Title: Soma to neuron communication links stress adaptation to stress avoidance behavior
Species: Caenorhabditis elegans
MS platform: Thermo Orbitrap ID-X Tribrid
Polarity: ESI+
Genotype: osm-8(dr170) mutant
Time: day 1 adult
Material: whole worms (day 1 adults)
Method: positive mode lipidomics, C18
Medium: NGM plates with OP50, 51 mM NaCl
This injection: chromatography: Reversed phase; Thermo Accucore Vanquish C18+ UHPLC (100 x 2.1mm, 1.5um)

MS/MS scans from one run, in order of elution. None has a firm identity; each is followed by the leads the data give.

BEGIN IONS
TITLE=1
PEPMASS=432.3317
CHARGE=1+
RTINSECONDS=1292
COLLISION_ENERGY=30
81.415 43
88.112 100
104.534 46
158.106 44
159.065 75 C7H11O4+
END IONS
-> Ion formula probably C23H46NO6+. A better scan would help confirm this. Confidence 0.88.

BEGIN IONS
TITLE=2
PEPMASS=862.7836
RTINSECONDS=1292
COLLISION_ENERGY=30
95.086 12 C7H11+
97.101 10 C7H13+
99.117 5 C7H15+
109.101 6 C8H13+
121.102 5
123.116 5 C9H15+
127.149 4 C9H19+
135.117 8 C10H15+
155.129 4
163.111 4
217.244 3
251.239 7
277.161 4
285.318 4
531.617 4
549.501 3
551.195 4
563.512 8
575.504 27 C37H67O4+
577.554 100 C38H73O3+
578.549 6 C37H72NO3+
589.527 9
612.669 3
END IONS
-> Ion formula probably C54H104NO6+. The spectrum may be mixed.

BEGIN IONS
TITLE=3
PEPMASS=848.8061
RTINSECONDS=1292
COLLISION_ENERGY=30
95.085 32 C7H11+
139.018 34
294.345 30
561.484 30
563.503 100 C36H67O4+
END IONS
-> Ion formula probably C54H106NO5+. The spectrum may be mixed.

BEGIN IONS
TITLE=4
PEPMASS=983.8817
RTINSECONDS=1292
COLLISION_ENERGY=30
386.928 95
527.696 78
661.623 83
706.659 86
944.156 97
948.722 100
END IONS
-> Ion formula probably C63H116NO6+. The selected precursor is its M+1 isotope peak.

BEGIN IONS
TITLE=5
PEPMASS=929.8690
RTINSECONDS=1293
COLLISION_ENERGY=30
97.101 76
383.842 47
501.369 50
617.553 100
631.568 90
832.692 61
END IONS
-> Ion formula probably C60H114NO5+. The selected precursor is its M+1 isotope peak.

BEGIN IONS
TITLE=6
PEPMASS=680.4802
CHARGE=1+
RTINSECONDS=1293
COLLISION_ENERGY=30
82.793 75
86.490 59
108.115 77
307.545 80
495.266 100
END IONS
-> The ion is C42H67NO4P+. Another ion of the same compound would help confirm this. Some main peaks are unassigned, so the spectrum may be mixed.

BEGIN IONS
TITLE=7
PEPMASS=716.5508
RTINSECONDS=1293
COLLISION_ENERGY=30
89.060 100 C4H9O2+
133.086 100 C6H13O3+
177.112 23 C8H17O4+
203.227 23
209.150 21
END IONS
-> C36H78NO12+; most likely C36H74O12 as [M+NH4]+. No structure assigned. Confidence 0.72.

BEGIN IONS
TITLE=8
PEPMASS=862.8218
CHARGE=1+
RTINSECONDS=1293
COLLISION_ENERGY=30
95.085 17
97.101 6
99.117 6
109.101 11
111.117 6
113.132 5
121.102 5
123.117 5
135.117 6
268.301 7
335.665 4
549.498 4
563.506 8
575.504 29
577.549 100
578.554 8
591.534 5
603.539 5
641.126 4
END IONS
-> Ion formula probably C55H108NO5+. Some main peaks are unassigned, so the spectrum may be mixed.

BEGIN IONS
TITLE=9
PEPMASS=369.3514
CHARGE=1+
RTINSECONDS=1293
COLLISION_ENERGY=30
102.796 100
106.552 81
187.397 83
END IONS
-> The ion is C27H45+. A better scan would help confirm this. Some main peaks are unassigned, so the spectrum may be mixed.

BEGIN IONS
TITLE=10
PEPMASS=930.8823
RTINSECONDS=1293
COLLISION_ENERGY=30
97.102 20 C7H13+
109.102 13 C8H13+
121.100 11 C9H13+
161.802 10
178.054 10
319.282 9
617.548 100 C40H73O4+
631.564 51 C41H75O4+
END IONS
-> Ion formula probably C60H116NO5+. Confidence 0.58.

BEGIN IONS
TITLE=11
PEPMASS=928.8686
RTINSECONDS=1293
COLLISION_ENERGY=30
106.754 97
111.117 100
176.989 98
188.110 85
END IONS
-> Ion formula probably C60H114NO5+. A better scan would help confirm this. Some main peaks are unassigned, so the spectrum may be mixed.

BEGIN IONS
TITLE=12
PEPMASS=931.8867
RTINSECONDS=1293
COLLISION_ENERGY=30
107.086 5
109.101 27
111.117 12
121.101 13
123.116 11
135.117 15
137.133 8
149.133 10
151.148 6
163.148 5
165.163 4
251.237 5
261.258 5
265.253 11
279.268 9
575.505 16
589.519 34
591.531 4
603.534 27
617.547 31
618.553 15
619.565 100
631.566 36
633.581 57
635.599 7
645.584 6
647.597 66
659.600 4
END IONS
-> Small ions: 163.148 C12H19+, 151.148 C11H19+, 137.133 C10H17+, 135.117 C10H15+, 123.116 C9H15+, 121.101 C9H13+, 111.117 C8H15+, 109.101 C8H13+, 107.086 C8H11+. No formula scored well. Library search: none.

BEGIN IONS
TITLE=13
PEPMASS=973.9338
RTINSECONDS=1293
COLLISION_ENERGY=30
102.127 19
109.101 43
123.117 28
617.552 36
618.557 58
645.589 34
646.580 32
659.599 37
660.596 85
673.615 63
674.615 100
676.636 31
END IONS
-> Small ions: 123.117 C9H15+, 109.101 C8H13+. No formula scored well. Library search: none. The spectrum may be mixed.

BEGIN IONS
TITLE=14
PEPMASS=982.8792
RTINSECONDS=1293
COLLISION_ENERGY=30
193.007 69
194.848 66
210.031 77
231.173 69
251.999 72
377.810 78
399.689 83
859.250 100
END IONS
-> Ion formula probably C63H116NO6+. Some main peaks are unassigned, so the spectrum may be mixed.

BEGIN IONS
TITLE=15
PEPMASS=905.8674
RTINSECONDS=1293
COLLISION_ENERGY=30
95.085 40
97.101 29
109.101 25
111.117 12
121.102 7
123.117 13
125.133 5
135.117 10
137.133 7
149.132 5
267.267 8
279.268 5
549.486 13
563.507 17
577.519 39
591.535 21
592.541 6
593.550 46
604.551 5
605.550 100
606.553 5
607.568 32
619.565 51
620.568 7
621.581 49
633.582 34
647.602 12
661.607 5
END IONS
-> Small ions: 137.133 C10H17+, 135.117 C10H15+, 123.117 C9H15+, 109.101 C8H13+, 97.101 C7H13+, 95.085 C7H11+. No formula scored well. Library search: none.

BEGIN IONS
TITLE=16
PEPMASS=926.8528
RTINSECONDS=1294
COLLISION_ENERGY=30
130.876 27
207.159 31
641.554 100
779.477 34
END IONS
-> Ion formula probably C60H112NO5+. A better scan would help confirm this.

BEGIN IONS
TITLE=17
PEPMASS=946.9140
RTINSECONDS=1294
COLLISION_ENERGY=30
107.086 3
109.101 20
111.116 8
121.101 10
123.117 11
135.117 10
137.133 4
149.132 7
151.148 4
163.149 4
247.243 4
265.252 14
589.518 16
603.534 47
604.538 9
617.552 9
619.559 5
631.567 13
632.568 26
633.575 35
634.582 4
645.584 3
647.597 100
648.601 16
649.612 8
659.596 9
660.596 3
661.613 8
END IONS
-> Ion formula probably C61H120NO5+. Another ion of the same compound would help confirm this. The spectrum may be mixed.

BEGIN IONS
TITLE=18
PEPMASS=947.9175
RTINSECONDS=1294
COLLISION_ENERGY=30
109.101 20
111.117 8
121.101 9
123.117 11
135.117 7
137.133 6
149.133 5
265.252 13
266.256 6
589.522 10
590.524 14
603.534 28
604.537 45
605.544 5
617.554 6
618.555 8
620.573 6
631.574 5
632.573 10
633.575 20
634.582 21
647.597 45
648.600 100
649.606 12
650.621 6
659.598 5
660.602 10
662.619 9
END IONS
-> Small ions: 135.117 C10H15+, 123.117 C9H15+, 111.117 C8H15+, 109.101 C8H13+. No formula scored well. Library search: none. The spectrum may be mixed.

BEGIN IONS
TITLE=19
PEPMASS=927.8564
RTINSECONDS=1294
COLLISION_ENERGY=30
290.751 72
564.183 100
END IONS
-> Ion formula probably C60H112NO5+. The selected precursor is its M+1 isotope peak.
